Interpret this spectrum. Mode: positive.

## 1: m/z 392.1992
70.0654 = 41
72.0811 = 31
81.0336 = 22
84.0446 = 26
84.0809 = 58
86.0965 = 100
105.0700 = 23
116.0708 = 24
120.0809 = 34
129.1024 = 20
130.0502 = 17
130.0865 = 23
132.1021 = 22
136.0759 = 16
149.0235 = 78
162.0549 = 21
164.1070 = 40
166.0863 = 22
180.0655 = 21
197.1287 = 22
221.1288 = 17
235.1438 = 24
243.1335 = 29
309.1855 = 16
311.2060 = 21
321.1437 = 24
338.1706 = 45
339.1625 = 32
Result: Fragments with one fitting formula: 130.0502 C5H8NO3+, 120.0809 C8H10N+, 116.0708 C5H10NO2+, 105.0700 C8H9+, 86.0965 C5H12N+, 84.0809 C5H10N+, 84.0446 C4H6NO+, 72.0811 C4H10N+, 70.0654 C4H8N+. Commonly read as 120.0809 (phenylalanine immonium), 86.0965 (leucine or isoleucine immonium), 84.0809 (lysine or pipecolate immonium), though other structures fit. Tentative formulas, best first: C20H30N3O3S+ 0.13. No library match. Retention 0.7 min.

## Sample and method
Sample origin: Mus musculus
Instrument: Q-Exactive
Preparation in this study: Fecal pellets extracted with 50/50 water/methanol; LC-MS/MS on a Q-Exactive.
Cage: 3
Setting: On counter
Treatment: room air control
Genotype: LDLR knockout
Medium: high-fat diet
Dose: 8 weeks
Extract: 50/50 water/methanol
Time: collection 1
Material: feces
Latitude and longitude as deposited: 32.84 N, 117.26 W
Project: Mouse Fecal Metabolites
